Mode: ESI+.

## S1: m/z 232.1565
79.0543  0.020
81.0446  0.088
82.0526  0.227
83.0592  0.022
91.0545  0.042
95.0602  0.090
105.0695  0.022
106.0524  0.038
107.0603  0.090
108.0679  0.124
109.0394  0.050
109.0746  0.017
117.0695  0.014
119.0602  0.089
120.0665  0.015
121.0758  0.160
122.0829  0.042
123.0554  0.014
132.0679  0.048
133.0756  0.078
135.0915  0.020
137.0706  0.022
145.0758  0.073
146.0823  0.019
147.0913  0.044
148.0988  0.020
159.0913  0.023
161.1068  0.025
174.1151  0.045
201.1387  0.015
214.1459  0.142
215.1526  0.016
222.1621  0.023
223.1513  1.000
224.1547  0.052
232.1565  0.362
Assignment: Precursor loses H2O to 214.1459. By mass alone: 95.0602 C5H7N2+, 81.0446 C4H5N2+. RT = 6.1 min

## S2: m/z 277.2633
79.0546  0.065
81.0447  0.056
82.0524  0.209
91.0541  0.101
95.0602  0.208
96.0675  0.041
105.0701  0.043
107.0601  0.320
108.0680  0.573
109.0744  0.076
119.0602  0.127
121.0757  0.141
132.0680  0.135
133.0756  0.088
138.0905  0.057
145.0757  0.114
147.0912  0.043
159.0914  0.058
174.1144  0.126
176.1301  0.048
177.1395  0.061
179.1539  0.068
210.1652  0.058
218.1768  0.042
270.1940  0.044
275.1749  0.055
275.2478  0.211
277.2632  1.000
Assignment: Tentative formulas, best first: C18H33N2+, score 0.26. By mass alone: 105.0701 C8H9+, 95.0602 C5H7N2+, 91.0541 C7H7+, 81.0447 C4H5N2+, 79.0546 C6H7+. RT = 6.0 min

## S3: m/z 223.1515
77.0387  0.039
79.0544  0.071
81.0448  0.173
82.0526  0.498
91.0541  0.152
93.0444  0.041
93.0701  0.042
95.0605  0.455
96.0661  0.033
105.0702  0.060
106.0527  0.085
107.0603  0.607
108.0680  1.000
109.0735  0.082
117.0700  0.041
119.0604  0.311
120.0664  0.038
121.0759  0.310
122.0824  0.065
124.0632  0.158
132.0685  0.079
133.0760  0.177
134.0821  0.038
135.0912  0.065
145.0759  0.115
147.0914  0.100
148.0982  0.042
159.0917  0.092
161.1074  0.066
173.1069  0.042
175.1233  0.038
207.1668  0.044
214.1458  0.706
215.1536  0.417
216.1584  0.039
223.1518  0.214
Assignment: By mass alone: 105.0702 C8H9+, 91.0541 C7H7+, 79.0544 C6H7+. RT = 6.2 min

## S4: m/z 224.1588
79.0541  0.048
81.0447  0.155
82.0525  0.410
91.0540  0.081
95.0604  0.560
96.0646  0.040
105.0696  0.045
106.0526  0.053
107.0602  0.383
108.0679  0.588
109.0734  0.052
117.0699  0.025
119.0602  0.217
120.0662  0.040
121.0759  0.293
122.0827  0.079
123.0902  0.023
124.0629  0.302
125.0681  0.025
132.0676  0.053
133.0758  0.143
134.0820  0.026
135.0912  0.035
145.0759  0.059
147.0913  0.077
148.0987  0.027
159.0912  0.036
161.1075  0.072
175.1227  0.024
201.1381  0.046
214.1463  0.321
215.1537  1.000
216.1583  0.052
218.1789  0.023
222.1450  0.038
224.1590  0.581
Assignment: Not annotated. RT = 6.1 min

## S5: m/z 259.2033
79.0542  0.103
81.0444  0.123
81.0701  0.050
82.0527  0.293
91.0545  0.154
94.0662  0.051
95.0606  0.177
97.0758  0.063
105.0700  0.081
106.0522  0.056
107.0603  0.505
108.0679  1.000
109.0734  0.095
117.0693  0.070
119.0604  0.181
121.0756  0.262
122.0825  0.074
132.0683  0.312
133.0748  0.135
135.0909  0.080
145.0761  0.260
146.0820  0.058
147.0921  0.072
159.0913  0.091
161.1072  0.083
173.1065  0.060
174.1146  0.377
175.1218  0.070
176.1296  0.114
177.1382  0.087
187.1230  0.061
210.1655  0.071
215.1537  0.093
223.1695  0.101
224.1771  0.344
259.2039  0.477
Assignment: By mass alone: 97.0758 C5H9N2+, 79.0542 C6H7+. RT = 6.2 min

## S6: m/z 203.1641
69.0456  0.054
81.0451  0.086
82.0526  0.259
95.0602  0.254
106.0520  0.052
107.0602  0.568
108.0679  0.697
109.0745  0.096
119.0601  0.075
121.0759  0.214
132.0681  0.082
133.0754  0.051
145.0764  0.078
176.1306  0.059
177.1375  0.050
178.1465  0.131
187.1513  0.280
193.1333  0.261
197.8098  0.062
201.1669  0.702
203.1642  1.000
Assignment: No confident match or formula. RT = 6.1 min

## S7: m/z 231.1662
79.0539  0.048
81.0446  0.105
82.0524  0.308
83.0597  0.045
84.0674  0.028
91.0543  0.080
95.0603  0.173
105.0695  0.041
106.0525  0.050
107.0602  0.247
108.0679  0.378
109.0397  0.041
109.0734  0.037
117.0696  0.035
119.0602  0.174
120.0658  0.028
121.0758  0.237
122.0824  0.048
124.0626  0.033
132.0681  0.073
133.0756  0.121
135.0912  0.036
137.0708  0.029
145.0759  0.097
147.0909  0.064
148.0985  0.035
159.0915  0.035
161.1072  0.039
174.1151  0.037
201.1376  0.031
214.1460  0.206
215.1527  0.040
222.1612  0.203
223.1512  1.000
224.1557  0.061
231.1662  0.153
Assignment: No annotation. RT = 6.1 min

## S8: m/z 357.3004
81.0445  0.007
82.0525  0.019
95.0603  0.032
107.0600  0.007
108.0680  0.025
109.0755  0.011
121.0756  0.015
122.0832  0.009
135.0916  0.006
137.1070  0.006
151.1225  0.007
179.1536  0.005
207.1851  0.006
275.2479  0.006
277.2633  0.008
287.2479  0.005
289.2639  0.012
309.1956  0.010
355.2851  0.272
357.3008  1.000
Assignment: Ion C22H37N4+, likely [M+H]+ of C22H36N4; structure open. RT = 6.1 min

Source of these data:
Organism or sample type: Spongionella (sponge)
Sample metadata: method: C18 reversed phase, positive ESI, Bruker ImpactII Qq-TOF; material: frozen sponge tissue; setting: Solomon Islands; extract: dichloromethane-methanol (1:1)
Data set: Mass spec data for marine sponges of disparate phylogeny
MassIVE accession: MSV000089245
